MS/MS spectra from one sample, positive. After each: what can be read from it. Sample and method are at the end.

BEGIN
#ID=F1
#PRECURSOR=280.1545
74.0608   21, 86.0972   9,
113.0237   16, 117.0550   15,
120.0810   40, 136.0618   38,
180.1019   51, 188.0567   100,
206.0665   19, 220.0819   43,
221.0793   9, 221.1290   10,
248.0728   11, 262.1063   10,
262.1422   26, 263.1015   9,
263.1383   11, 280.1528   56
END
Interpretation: Tentative composition C15H22NO4+. Eluted at 243 s.

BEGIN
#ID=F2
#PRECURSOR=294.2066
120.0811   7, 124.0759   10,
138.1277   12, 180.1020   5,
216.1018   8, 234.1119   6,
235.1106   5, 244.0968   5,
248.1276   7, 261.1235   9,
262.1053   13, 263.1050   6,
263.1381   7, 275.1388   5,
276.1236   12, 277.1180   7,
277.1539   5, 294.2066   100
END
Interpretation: C17H28NO3+; most likely C17H27NO3 as [M+H]+. No structure assigned. Eluted at 244 s.

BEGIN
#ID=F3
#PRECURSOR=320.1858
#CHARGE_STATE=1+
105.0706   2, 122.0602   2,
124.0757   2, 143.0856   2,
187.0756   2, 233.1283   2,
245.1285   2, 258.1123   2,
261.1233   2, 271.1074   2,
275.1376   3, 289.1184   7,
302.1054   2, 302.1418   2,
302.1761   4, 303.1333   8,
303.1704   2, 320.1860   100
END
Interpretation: Tentative composition C18H26NO4+. Eluted at 245 s.

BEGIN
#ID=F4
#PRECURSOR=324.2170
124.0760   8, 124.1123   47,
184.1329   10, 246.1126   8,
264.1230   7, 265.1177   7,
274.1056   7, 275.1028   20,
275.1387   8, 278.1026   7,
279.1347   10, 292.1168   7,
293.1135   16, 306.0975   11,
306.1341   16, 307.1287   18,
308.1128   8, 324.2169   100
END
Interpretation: Tentative composition C18H30NO4+. Eluted at 245 s.

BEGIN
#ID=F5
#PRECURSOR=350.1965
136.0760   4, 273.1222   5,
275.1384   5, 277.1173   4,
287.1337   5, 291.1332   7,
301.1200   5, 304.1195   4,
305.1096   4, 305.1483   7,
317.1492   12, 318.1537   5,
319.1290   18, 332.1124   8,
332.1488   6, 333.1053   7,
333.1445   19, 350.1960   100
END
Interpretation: Tentative composition C19H28NO5+. This scan alone may not settle the call. Eluted at 245 s.

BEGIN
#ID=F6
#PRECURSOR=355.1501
97.0653   34 <C6H9O+>, 117.0549   35 <C5H9O3+>,
124.0759   34 <C7H10NO+>, 138.0915   37 <C8H12NO+>,
177.0908   39 <C11H13O2+>, 203.1068   36 <C13H15O2+>,
217.0863   33 <C13H13O3+>, 232.0975   40 <C13H14NO3+>,
236.0920   34 <C12H14NO4+>, 273.1120   35,
277.1194   33 <C14H17N2O4+ loss of C2H6O3>, 278.1017   57,
292.1187   47 <C15H18NO5+ loss of CH5NO2>, 309.1404   40,
323.1245   64 <C15H19N2O6+ loss of CH4O>, 337.1374   77,
338.1209   76, 355.1511   100 <precursor>
END
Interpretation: Tentative composition C16H23N2O7+. This ion alone may not settle the call. Confidence 0.89. Eluted at 246 s.

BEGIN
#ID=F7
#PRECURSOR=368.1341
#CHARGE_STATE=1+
124.0762   36 <C7H10NO+>, 137.0600   31 <C8H9O2+>,
164.0706   36 <C9H10NO2+>, 173.0966   39 <C12H13O+>,
204.1751   33, 260.2009   32,
304.1200   33 <C16H18NO5+ loss of CH2O2 + H2O>, 308.1133   35 <C15H18NO6+ loss of C2H4O2>,
322.1307   31 <C16H20NO6+ loss of CH2O2>, 332.1124   33,
335.1240   48, 336.1104   35,
349.1378   47, 350.1255   65 <C17H20NO7+ loss of H2O>,
350.1613   34, 350.2315   100,
351.1536   33, 368.1361   61 <precursor>
END
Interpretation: Tentative composition C17H22NO8+. Confidence 0.51. Eluted at 246 s.

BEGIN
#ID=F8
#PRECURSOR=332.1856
70.0660   3 <C4H8N+>, 83.0499   3 <C5H7O+>,
86.0971   8 <C5H12N+>, 95.0497   2 <C6H7O+>,
111.0444   3 <C6H7O2+>, 126.0552   2 <C6H8NO2+>,
136.0759   3 <C8H10NO+>, 173.1290   4,
199.1118   3 <C14H15O+>, 201.1242   2,
228.1598   3 <C12H22NO3+>, 273.1203   3,
287.1326   3, 291.1339   3,
301.1169   3, 315.0966   4,
315.1320   6, 332.1859   100 <precursor>
END
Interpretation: Tentative composition C19H26NO4+. Confidence 0.72. Eluted at 246 s.

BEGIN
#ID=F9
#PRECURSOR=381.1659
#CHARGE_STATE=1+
120.0808   17 <C8H10N+>, 136.0758   13 <C8H10NO+>,
173.0957   14 <C12H13O+>, 243.1025   15 <C15H15O3+>,
289.1135   12, 303.1330   13 <C13H21NO7+•>,
304.1187   16 <C16H18NO5+ loss of C2H7NO2>, 317.1050   16,
318.1351   14 <C17H20NO5+ loss of CH5NO2>, 332.1142   14 <C17H18NO6+ loss of CH7NO>,
335.1180   13, 349.1014   14,
349.1398   23 <C17H21N2O6+ loss of CH4O>, 350.1259   13,
363.1122   23, 363.1560   34 <C18H23N2O6+ loss of H2O>,
364.1390   24 <C18H22NO7+ loss of NH3>, 381.1651   100 <precursor>
END
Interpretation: Tentative composition C18H25N2O7+. Confidence 0.90. Eluted at 246 s.

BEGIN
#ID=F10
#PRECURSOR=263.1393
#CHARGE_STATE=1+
58.0660   4 <C3H8N+>, 119.0859   4 <C9H11+>,
143.0853   3 <C11H11+>, 157.0759   4 <C10H9N2+>,
161.0964   3 <C11H13O+>, 175.1117   4 <C12H15O+ loss of C2H4N2O2>,
176.1066   3 <C11H14NO+ loss of C3H5NO2>, 203.1217   5,
204.1016   4 <C12H14NO2+ loss of C2H5NO>, 217.1228   3,
218.0799   3, 218.1167   6,
231.1134   9 <C13H15N2O2+ loss of CH4O>, 245.0910   4,
245.1311   9, 246.0742   4,
246.1115   10, 263.1392   100 <precursor>
END
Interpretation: C14H19N2O3+; most likely C14H18N2O3 as [M+H]+. No structure assigned. Confidence 0.71. Eluted at 246 s.

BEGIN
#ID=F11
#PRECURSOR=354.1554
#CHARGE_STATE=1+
101.0604   54 <C5H9O2+>, 109.0654   36 <C7H9O+>,
124.0756   40 <C7H10NO+>, 276.1236   36 <C15H18NO4+ loss of C2H6O3>,
290.1037   41 <C15H16NO5+ loss of C2H8O2>, 294.1353   37 <C15H20NO5+ loss of C2H4O2>,
303.1325   39 <C13H21NO7+•>, 308.1131   48 <C15H18NO6+ loss of C2H6O>,
309.1457   38, 318.1354   34 <C17H20NO5+ loss of 2 H2O>,
321.1443   69, 323.1234   42,
335.1209   48, 335.1569   45,
336.1066   45, 336.1451   100 <C17H22NO6+ loss of H2O>,
337.1404   51, 354.1560   94 <precursor>
END
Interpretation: Tentative composition C17H24NO7+. This scan alone may not settle the call. Confidence 0.78. Eluted at 246 s.

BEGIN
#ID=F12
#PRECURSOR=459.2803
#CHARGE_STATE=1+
70.0662   4, 72.0818   4,
86.0970   9, 87.0448   8 <C4H7O2+>,
89.0604   100 <C4H9O2+ (piece *CCOCCO)>, 90.0638   3,
95.0501   3, 99.0447   3,
102.0559   2, 107.0711   3,
110.0607   3, 111.0447   4,
117.0554   3, 130.0870   3,
131.0708   3, 133.0860   51,
177.1122   11 <C8H17O4+ (piece *CCOCCOCCOCCO)>, 442.1570   4
END
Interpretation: Likely decaethylene glycol, OCCOCCOCCOCCOCCOCCOCCOCCOCCOCCO (C20H42O11, [M+H]+). Class: Organooxygen compounds. Confidence 0.87. Eluted at 247 s.
Possible structures for C20H42O11 [M+H]+ (probability): decaethylene glycol, OCCOCCOCCOCCOCCOCCOCCOCCOCCOCCO: 87%; something else: 13%

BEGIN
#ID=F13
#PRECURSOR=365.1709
173.0950   5, 273.1194   5,
274.1057   6, 287.1378   6 <C13H21NO6+•>,
291.1334   5, 301.1108   5,
302.1403   4 <C17H20NO4+ loss of CH5NO2>, 305.1105   5,
305.1485   5, 315.1342   8 <C17H19N2O4+ loss of CH6O2>,
319.1247   5, 333.1066   6,
333.1445   17 <C17H21N2O5+ loss of CH4O>, 347.1205   11,
347.1600   31 <C18H23N2O5+ loss of H2O>, 348.1062   7,
348.1481   7, 365.1714   100 <precursor>
END
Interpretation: The ion is C18H25N2O6+. This scan alone may not settle the call. Confidence 0.95. Eluted at 247 s.

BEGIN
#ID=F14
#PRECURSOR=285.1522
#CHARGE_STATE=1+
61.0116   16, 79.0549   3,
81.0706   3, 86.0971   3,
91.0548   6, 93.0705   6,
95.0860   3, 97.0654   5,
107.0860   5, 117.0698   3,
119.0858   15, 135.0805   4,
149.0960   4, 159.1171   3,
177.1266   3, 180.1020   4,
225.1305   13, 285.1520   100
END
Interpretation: Losses from the precursor: C2H4O2 to 225.1305. By mass alone: 135.0805 C9H11O+, 119.0858 C9H11+, 107.0860 C8H11+, 97.0654 C6H9O+, 95.0860 C7H11+, 93.0705 C7H9+, 91.0548 C7H7+, 86.0971 C5H12N+, 81.0706 C6H9+, 79.0549 C6H7+. Eluted at 247 s.

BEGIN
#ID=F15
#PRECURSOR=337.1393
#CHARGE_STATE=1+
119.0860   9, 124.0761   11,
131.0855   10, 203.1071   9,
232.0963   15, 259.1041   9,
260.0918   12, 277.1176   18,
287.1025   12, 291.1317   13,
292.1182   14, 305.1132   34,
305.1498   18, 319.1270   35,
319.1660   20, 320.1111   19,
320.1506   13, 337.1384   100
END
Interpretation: Losses from the precursor: CH4O to 305.1132, CH3NO to 292.1182. By mass alone: 131.0855 C10H11+, 124.0761 C7H10NO+, 119.0860 C9H11+. Eluted at 248 s.

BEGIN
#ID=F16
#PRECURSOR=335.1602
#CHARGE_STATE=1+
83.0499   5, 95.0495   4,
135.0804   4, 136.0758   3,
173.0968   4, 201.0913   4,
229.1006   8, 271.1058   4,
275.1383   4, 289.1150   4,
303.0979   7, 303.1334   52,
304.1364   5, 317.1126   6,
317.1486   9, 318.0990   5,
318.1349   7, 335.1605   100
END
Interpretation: The ion is C17H23N2O5+. Eluted at 248 s.

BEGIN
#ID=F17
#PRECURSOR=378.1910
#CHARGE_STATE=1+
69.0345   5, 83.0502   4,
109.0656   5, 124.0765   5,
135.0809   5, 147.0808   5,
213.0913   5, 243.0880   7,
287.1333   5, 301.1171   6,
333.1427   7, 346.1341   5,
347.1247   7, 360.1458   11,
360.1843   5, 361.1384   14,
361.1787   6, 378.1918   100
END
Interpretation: Tentative composition C20H28NO6+. Eluted at 248 s.

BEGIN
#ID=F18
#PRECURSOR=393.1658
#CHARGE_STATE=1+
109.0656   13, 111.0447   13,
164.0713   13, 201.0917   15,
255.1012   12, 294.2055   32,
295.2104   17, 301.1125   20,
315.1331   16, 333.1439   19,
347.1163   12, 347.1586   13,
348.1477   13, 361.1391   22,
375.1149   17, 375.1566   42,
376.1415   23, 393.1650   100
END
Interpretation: Tentative composition C19H25N2O7+. Eluted at 249 s.

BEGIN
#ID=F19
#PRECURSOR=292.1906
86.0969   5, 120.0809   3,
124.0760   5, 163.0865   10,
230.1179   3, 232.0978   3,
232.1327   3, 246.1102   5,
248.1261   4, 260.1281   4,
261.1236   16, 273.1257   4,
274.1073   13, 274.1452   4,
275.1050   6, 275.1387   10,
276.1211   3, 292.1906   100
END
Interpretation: The ion is C17H26NO3+. This ion alone may not settle the call. Eluted at 249 s.

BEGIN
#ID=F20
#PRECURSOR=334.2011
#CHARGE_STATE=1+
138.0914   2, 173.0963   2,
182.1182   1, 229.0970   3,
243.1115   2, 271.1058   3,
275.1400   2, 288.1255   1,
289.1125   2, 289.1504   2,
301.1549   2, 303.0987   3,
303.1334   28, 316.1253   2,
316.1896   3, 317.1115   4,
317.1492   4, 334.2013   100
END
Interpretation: The ion is C19H28NO4+. This scan alone may not settle the call. Eluted at 249 s.

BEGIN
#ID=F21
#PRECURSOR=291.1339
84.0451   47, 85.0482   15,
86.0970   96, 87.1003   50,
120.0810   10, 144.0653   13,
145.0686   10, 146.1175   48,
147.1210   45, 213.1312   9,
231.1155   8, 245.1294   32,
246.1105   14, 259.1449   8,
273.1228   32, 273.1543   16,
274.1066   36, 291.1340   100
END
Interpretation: C15H19N2O4+; most likely C15H18N2O4 as [M+H]+. No structure assigned. Eluted at 250 s.

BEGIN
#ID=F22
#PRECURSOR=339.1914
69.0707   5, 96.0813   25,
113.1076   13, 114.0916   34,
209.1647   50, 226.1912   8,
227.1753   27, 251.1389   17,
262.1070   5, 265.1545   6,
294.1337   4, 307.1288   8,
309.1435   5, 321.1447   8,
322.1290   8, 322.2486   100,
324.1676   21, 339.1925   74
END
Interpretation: By mass alone: 114.0916 C6H12NO+, 113.1076 C6H13N2+, 96.0813 C6H10N+, 69.0707 C5H9+. Eluted at 250 s.

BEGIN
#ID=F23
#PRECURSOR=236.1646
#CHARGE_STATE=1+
59.0500   16 <C3H7O+>, 91.0548   4 <C7H7+>,
103.0758   3 <C5H11O2+>, 105.0702   3 <C8H9+>,
114.0916   4 <C6H12NO+>, 119.0857   5 <C9H11+>,
164.1067   3 <C10H14NO+ loss of C4H8O>, 176.1066   6 <C11H14NO+ loss of C3H8O>,
190.1220   3, 191.1050   2,
192.1014   2, 203.1179   4,
204.1020   18, 208.1691   2,
218.1191   4, 218.1537   17 <C14H20NO+ loss of H2O>,
219.1582   2, 236.1642   100 <precursor>
END
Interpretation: The ion is C14H22NO2+. Confidence 0.99. Eluted at 250 s.

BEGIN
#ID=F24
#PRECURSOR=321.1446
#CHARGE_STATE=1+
59.0614   8 <C2H7N2+>, 99.0446   5 <C5H7O2+>,
119.0858   5 <C9H11+>, 124.0761   6 <C7H10NO+>,
173.0962   5 <C12H13O+>, 215.1079   5 <C14H15O2+>,
257.1186   5, 261.1250   8 <C14H17N2O3+ loss of C2H4O2>,
262.1079   4 <C14H16NO4+ loss of C2H5NO>, 275.1399   7 <C15H19N2O3+ loss of CH2O2>,
276.1245   7 <C15H18NO4+ loss of CH3NO>, 289.1186   19 <C15H17N2O4+ loss of CH4O>,
289.1556   5, 303.1330   19,
303.1701   5, 304.1187   13 <C16H18NO5+ loss of NH3>,
304.1568   6, 321.1445   100 <precursor>
END
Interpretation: Tentative composition C16H21N2O5+. Confidence 0.84. Eluted at 250 s.

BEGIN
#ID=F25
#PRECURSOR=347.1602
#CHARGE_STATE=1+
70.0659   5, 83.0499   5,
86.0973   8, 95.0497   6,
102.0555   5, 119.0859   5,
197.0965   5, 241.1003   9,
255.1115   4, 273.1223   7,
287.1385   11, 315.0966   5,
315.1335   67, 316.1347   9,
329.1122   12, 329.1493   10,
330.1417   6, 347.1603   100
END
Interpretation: Tentative composition C18H23N2O5+. Eluted at 250 s.

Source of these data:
Listed for the study as a whole: Synechococcus, environmental samples
MS platform: Q Exactive
Sample metadata: method: Pos mode, MS2
Title: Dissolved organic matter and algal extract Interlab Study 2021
Keywords: Marine water, Phytoplankton
